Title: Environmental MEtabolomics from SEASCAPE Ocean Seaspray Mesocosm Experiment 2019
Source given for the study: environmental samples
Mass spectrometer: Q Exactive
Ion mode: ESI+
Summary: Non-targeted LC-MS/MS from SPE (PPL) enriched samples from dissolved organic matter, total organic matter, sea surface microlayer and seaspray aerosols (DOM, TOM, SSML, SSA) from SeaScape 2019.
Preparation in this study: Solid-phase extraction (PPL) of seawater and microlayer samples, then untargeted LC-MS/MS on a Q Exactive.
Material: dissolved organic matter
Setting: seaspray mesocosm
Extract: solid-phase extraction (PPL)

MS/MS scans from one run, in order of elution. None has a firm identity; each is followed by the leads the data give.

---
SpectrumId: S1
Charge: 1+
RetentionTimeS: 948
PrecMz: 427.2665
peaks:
  - [385.220, 10, "C18H34NaO7+ (C3H6 lost)"]
  - [386.223, 2]
  - [427.266, 100, "C21H40NaO7+ (precursor)"]
ID: C21H40NaO7+; most likely C21H40O7 as [M+Na]+. No structure assigned. This ion alone may not settle the call.

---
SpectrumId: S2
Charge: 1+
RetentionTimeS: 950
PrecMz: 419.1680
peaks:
  - [69.070, 29, "C5H9+"]
  - [99.008, 6, "C4H3O3+"]
  - [149.023, 100, "C8H5O3+"]
  - [150.027, 5]
  - [167.034, 6, "C8H7O4+"]
  - [167.069, 5]
  - [185.081, 4]
  - [217.086, 41, "C13H13O3+"]
  - [218.090, 3]
  - [235.097, 14, "C13H15O4+"]
  - [333.095, 3]
  - [338.045, 5]
  - [351.108, 2]
  - [419.168, 39, "C22H27O8+ (precursor)"]
ID: Tentative composition C22H27O8+.

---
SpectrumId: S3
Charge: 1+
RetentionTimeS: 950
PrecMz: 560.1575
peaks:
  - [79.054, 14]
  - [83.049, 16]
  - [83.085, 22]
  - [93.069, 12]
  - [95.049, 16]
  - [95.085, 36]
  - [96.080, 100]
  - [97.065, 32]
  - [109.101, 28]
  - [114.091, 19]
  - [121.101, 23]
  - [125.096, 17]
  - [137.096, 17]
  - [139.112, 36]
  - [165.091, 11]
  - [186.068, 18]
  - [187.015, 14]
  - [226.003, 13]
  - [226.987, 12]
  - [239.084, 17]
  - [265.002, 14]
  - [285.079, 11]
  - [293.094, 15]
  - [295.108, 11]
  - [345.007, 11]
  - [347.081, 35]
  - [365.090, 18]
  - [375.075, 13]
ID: Small ions: 165.091 C10H13O2+, 139.112 C9H15O+, 137.096 C9H13O+, 125.096 C8H13O+, 121.101 C9H13+, 114.091 C6H12NO+, 109.101 C8H13+, 97.065 C6H9O+, 96.080 C6H10N+, 95.085 C7H11+, 95.049 C6H7O+, 93.069 C7H9+, 83.085 C6H11+, 83.049 C5H7O+, 79.054 C6H7+.

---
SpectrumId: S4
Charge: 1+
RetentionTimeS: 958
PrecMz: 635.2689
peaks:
  - [80.892, 3]
  - [139.000, 4]
  - [149.023, 100, "C8H5O3+"]
  - [189.055, 38, "C11H9O3+"]
  - [193.050, 44, "C10H9O4+"]
  - [207.065, 29, "C11H11O4+"]
  - [227.052, 3]
  - [233.081, 8, "C13H13O4+"]
  - [247.096, 8, "C14H15O4+"]
  - [255.047, 6]
  - [255.085, 33, "C12H15O6+"]
  - [265.105, 4]
  - [295.118, 32, "C15H19O6+"]
  - [323.149, 24, "C17H23O6+"]
  - [341.067, 16]
  - [353.157, 7]
  - [355.077, 4]
  - [359.076, 4]
  - [385.090, 9]
  - [403.099, 3]
  - [403.174, 7, "C22H27O7+"]
  - [443.132, 3]
  - [509.238, 3]
  - [519.181, 5]
  - [553.261, 6]
  - [562.364, 3]
  - [563.375, 23]
  - [583.576, 2]
ID: C32H43O13+; most likely C32H42O13 as [M+H]+. No structure assigned. This ion alone may not settle the call.

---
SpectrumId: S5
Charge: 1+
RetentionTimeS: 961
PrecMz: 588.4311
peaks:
  - [55.054, 5, "C4H7+"]
  - [57.033, 6, "C3H5O+"]
  - [59.049, 33, "C3H7O+"]
  - [71.048, 5, "C4H7O+"]
  - [73.064, 9, "C4H9O+"]
  - [83.049, 35, "C5H7O+"]
  - [87.044, 10, "C4H7O2+"]
  - [87.079, 5, "C5H11O+"]
  - [97.064, 6, "C6H9O+"]
  - [99.044, 4]
  - [99.080, 10, "C6H11O+"]
  - [101.060, 100, "C5H9O2+"]
  - [115.075, 24, "C6H11O2+"]
  - [117.053, 8]
  - [117.091, 19, "C6H13O2+"]
  - [141.091, 34, "C8H13O2+"]
  - [149.022, 7, "C8H5O3+"]
  - [159.102, 39, "C8H15O3+"]
  - [199.219, 3]
  - [217.141, 8]
  - [253.117, 2]
  - [269.871, 3]
  - [284.984, 2]
  - [306.334, 2]
  - [372.811, 3]
  - [451.007, 3]
  - [528.589, 3]
ID: Tentative composition C28H62NO11+.

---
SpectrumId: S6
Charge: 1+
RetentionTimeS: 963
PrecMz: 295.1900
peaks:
  - [57.070, 8, "C4H9+"]
  - [83.085, 9, "C6H11+"]
  - [85.028, 42, "C4H5O2+"]
  - [101.023, 37, "C4H5O3+"]
  - [119.085, 5, "C9H11+"]
  - [121.101, 8, "C9H13+"]
  - [133.101, 13, "C10H13+"]
  - [135.081, 6, "C9H11O+"]
  - [137.059, 6, "C8H9O2+"]
  - [137.096, 8, "C9H13O+"]
  - [139.112, 28, "C9H15O+"]
  - [149.023, 14, "C8H5O3+"]
  - [159.081, 11, "C11H11O+"]
  - [161.096, 18, "C11H13O+"]
  - [165.054, 15, "C9H9O3+"]
  - [175.112, 36, "C12H15O+"]
  - [179.107, 12, "C11H15O2+"]
  - [189.055, 8]
  - [193.050, 13]
  - [193.122, 44, "C12H17O2+"]
  - [203.106, 20]
  - [211.112, 5, "C15H15O+ (C2H12O3 lost)"]
  - [221.117, 100, "C13H17O3+ (C4H10O lost)"]
  - [235.111, 5]
  - [239.127, 20, "C13H19O4+ (C4H8 lost)"]
  - [252.050, 6]
  - [253.052, 20]
  - [253.122, 7]
ID: C17H27O4+; most likely C17H26O4 as [M+H]+. No structure assigned.

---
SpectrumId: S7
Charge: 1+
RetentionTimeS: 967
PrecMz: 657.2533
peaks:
  - [109.101, 6, "C8H13+"]
  - [149.023, 32, "C8H5O3+"]
  - [151.075, 6, "C9H11O2+"]
  - [193.050, 27, "C10H9O4+"]
  - [217.085, 11, "C13H13O3+"]
  - [237.252, 7]
  - [277.068, 52, "C12H14NaO6+"]
  - [305.064, 51, "C13H14NaO7+"]
  - [305.099, 54, "C14H18NaO6+"]
  - [375.141, 100, "C18H24NaO7+"]
  - [376.141, 6]
  - [403.131, 35]
  - [403.177, 48]
  - [495.238, 9, "C29H35O7+"]
  - [511.234, 64]
  - [512.238, 10]
  - [525.210, 89]
  - [535.235, 16]
  - [536.243, 12]
  - [539.227, 84, "C30H35O9+"]
  - [540.228, 13]
  - [541.171, 64]
  - [542.168, 8]
  - [553.242, 12]
  - [570.247, 38]
  - [571.252, 6]
  - [585.266, 10, "C30H42NaO10+ (C2O3 lost)"]
  - [597.235, 23]
ID: Tentative composition C32H42NaO13+. This scan alone may not settle the call.

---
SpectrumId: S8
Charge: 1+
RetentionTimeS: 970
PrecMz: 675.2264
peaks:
  - [69.069, 12, "C5H9+"]
  - [99.007, 14, "C4H3O3+"]
  - [129.052, 11, "C4H10NaO3+"]
  - [143.033, 8, "C6H7O4+"]
  - [149.023, 100, "C8H5O3+"]
  - [185.080, 10, "C9H13O4+"]
  - [193.050, 59, "C10H9O4+"]
  - [199.074, 9, "C13H11O2+"]
  - [207.063, 10, "C9H12NaO4+"]
  - [217.085, 15, "C13H13O3+"]
  - [227.053, 90, "C8H12NaO6+"]
  - [261.111, 5]
  - [281.102, 61, "C14H17O6+"]
  - [325.122, 9, "C23H17O2+"]
  - [341.063, 21, "C16H14NaO7+"]
  - [359.073, 8, "C16H16NaO8+"]
  - [363.141, 8, "C17H24NaO7+"]
  - [377.124, 53, "C19H21O8+"]
  - [385.091, 30, "C20H17O8+"]
  - [429.115, 16, "C20H22NaO9+"]
  - [461.140, 32, "C21H26NaO10+"]
  - [471.159, 10]
  - [473.140, 7, "C22H26NaO10+"]
  - [559.214, 11, "C27H36NaO11+"]
  - [585.373, 5]
  - [642.278, 7]
  - [656.803, 5]
  - [675.218, 14, "C31H40NaO15+ (precursor)"]
ID: C31H40NaO15+; most likely C31H40O15 as [M+Na]+. No structure assigned. This scan alone may not settle the call.

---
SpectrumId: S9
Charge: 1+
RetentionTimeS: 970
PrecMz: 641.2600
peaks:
  - [509.220, 3]
  - [538.219, 2]
  - [553.244, 25, "C32H33N4O5+ (C3H4O3 lost)"]
  - [554.249, 10]
  - [566.209, 2]
  - [567.226, 3]
  - [568.226, 2]
  - [579.257, 4]
  - [581.239, 100, "C33H33N4O6+ (C2H4O2 lost)"]
  - [582.243, 42]
  - [583.249, 3]
  - [623.254, 3]
  - [626.236, 5]
  - [627.239, 2]
  - [641.260, 73, "C35H37N4O8+ (precursor)"]
ID: C35H37N4O8+; most likely C35H36N4O8 as [M+H]+. No structure assigned.

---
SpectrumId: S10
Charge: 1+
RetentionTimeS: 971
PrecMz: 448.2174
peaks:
  - [69.033, 100, "C4H5O+"]
  - [87.044, 10, "C4H7O2+"]
  - [155.070, 32, "C8H11O3+"]
  - [173.079, 4]
  - [303.192, 3]
  - [304.196, 5]
ID: C20H34NO10+; most likely C20H30O10 as [M+NH4]+. No structure assigned.

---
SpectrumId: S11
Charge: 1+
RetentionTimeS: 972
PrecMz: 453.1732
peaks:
  - [138.128, 3]
  - [195.063, 37, "C8H12NaO4+"]
  - [202.912, 5]
  - [281.099, 100, "C12H18NaO6+"]
  - [367.136, 52, "C16H24NaO8+ (C4H6O2 lost)"]
  - [453.173, 43, "C20H30NaO10+ (precursor)"]
ID: [M+Na]+ of C20H30O10; best candidate, uncertain: CC1CC(=O)OC(C)CC(=O)OC(C)CC(=O)OC(C)CC(=O)OC(C)CC(=O)O1. Likely class: Carboxylic acids and derivatives.
Possible structures for C20H30O10 [M+Na]+ (probability): 50% CC1CC(=O)OC(C)CC(=O)OC(C)CC(=O)OC(C)CC(=O)OC(C)CC(=O)O1 | 4% CCC1OC(=O)C(CC)OC(=O)C(CC)OC(=O)C(CC)OC(=O)C(CC)OC1=O | 46% other

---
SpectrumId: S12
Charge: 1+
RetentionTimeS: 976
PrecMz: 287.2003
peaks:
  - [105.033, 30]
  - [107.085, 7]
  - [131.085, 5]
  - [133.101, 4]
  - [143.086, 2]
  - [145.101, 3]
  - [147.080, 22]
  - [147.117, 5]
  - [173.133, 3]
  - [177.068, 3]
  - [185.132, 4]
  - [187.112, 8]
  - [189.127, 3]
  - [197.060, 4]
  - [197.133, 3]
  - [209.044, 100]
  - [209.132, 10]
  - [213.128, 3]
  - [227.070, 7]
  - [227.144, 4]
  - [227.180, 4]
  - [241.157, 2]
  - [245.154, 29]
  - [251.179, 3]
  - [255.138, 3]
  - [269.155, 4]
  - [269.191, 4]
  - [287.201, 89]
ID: C19H27O2+; most likely C19H26O2 as [M+H]+. No structure assigned.

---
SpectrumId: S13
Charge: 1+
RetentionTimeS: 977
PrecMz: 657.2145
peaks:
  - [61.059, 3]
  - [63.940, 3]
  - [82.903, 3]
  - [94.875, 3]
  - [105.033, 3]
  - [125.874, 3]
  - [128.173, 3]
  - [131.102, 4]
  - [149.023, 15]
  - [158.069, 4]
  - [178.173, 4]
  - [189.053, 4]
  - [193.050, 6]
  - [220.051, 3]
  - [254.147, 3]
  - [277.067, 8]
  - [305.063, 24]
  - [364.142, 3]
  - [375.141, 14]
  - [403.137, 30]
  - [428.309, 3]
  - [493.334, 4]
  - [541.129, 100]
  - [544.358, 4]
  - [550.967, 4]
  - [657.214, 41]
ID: C31H38NaO14+; most likely C31H38O14 as [M+Na]+. No structure assigned.

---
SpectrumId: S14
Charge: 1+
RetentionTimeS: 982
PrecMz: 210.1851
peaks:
  - [71.086, 1]
  - [83.085, 12, "C6H11+"]
  - [128.107, 70, "C7H14NO+ (C6H10 lost)"]
  - [130.065, 2]
  - [157.089, 2]
  - [172.112, 14]
  - [190.041, 3]
  - [192.138, 2]
  - [194.038, 2]
  - [195.081, 2]
  - [210.185, 100, "C13H24NO+ (precursor)"]
ID: C13H24NO+; most likely C13H23NO as [M+H]+. No structure assigned.
Possible structures for C13H23NO [M+H]+ (probability): 8% N,N-dicyclohexylformamide, O=CN(C1CCCCC1)C1CCCCC1 | 7% N-cyclohexylcyclohexanecarboxamide, O=C(NC1CCCCC1)C1CCCCC1 | 85% other

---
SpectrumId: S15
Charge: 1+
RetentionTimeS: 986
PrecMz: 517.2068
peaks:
  - [69.070, 3]
  - [149.024, 100, "C8H5O3+"]
  - [167.033, 4]
  - [184.072, 4]
  - [189.055, 14, "C11H9O3+"]
  - [207.066, 41, "C11H11O4+"]
  - [217.085, 8, "C13H13O3+"]
  - [235.096, 6, "C13H15O4+"]
  - [253.107, 21, "C13H17O5+"]
  - [256.857, 2]
  - [293.139, 17, "C16H21O5+"]
  - [355.080, 3]
  - [373.089, 4]
  - [383.112, 7, "C21H19O7+"]
  - [401.121, 3]
  - [441.152, 2]
ID: C27H33O10+; most likely C27H32O10 as [M+H]+. No structure assigned.

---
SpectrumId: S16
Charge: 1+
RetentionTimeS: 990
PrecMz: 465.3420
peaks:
  - [57.033, 100, "C3H5O+"]
  - [59.049, 51, "C3H7O+"]
  - [69.069, 8, "C5H9+"]
  - [75.044, 12, "C3H7O2+"]
  - [81.070, 26, "C6H9+"]
  - [93.895, 4]
  - [97.065, 23, "C6H9O+"]
  - [99.080, 28, "C6H11O+"]
  - [115.075, 80, "C6H11O2+"]
  - [117.091, 18, "C6H13O2+"]
  - [135.905, 5]
  - [149.022, 4, "C8H5O3+"]
  - [157.122, 40, "C9H17O2+"]
  - [203.996, 4]
  - [215.061, 5]
  - [220.065, 4]
  - [242.934, 5]
  - [312.899, 4]
  - [364.253, 5]
  - [369.697, 4]
  - [379.136, 19]
  - [394.159, 16]
  - [395.167, 11]
ID: C24H49O8+; most likely C24H48O8 as [M+H]+. No structure assigned.
Possible structures (probability): 16% C=CCOCC(C)OCC(C)OCC(C)OCC(C)OCC(C)OCC(C)OCC(C)O as [M+H]+ (in silico) | 10% PPG (8), CC(O)COC(C)COC(C)COC(C)COC(C)COC(C)COC(C)COC(C)CO as [M+H-H2O]+ | 74% other

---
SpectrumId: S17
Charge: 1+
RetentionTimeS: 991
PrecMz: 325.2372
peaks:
  - [67.054, 14, "C5H7+"]
  - [79.054, 15, "C6H7+"]
  - [81.070, 29, "C6H9+"]
  - [93.070, 36, "C7H9+"]
  - [95.085, 23, "C7H11+"]
  - [99.080, 10, "C6H11O+"]
  - [107.085, 28, "C8H11+"]
  - [109.101, 24, "C8H13+"]
  - [119.086, 14, "C9H11+"]
  - [121.101, 45, "C9H13+"]
  - [123.117, 25, "C9H15+"]
  - [131.086, 16, "C10H11+"]
  - [133.101, 19, "C10H13+"]
  - [135.117, 100, "C10H15+"]
  - [137.132, 15, "C10H17+"]
  - [145.101, 18, "C11H13+"]
  - [147.117, 17, "C11H15+"]
  - [149.133, 52, "C11H17+"]
  - [159.117, 27, "C12H15+"]
  - [161.132, 9, "C12H17+"]
  - [163.112, 10, "C11H15O+"]
  - [173.132, 19, "C13H17+"]
  - [205.195, 35, "C15H25+"]
  - [209.117, 38, "C12H17O3+"]
  - [215.179, 45, "C16H23+"]
  - [233.190, 60, "C16H25O+ (C3H8O3 lost)"]
  - [237.111, 24]
  - [241.098, 25]
ID: Probably MG 16:3, C19H32O4, as [M+H]+.

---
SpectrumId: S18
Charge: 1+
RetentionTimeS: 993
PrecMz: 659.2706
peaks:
  - [404.197, 29, "C24H26N3O3+"]
  - [485.218, 38, "C28H29N4O4+"]
  - [486.224, 18]
  - [499.234, 33, "C29H31N4O4+"]
  - [500.241, 48]
  - [501.245, 12]
  - [511.229, 22, "C27H33N3O7+•"]
  - [512.235, 11]
  - [513.250, 9, "C30H33N4O4+"]
  - [526.216, 23, "C27H32N3O8+"]
  - [527.270, 39]
  - [528.272, 23, "C31H36N4O4+•"]
  - [537.250, 36]
  - [538.255, 14]
  - [541.244, 21]
  - [543.225, 11, "C32H33NO7+•"]
  - [555.260, 33, "C32H35N4O5+"]
  - [556.263, 15]
  - [557.237, 10]
  - [560.263, 9, "C33H38NO7+ (C2HN3O2 lost)"]
  - [571.255, 16]
  - [572.263, 100, "C34H38NO7+ (CHN3O2 lost)"]
  - [573.266, 31]
  - [581.240, 15]
  - [582.244, 10, "C30H36N3O9+ (C5H3N lost)"]
  - [599.250, 51, "C33H35N4O7+ (C2H4O2 lost)"]
  - [600.253, 24]
  - [615.279, 8, "C34H39N4O7+ (CO2 lost)"]
ID: C35H39N4O9+; most likely C35H38N4O9 as [M+H]+. No structure assigned.

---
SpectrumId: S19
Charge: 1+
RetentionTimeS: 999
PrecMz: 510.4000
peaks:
  - [57.033, 100, "C3H5O+"]
  - [59.049, 32, "C3H7O+"]
  - [71.905, 7]
  - [73.968, 6]
  - [74.020, 5]
  - [76.040, 6]
  - [81.070, 28, "C6H9+"]
  - [97.064, 20, "C6H9O+"]
  - [99.080, 43, "C6H11O+"]
  - [104.097, 5]
  - [115.075, 72, "C6H11O2+"]
  - [117.090, 20, "C6H13O2+"]
  - [124.111, 21]
  - [133.835, 6]
  - [149.023, 13, "C8H5O3+"]
  - [157.122, 88, "C9H17O2+"]
  - [182.833, 5]
  - [189.055, 5]
  - [202.876, 5]
  - [338.082, 6]
  - [360.044, 6]
ID: Tentative composition C26H56NO8+.
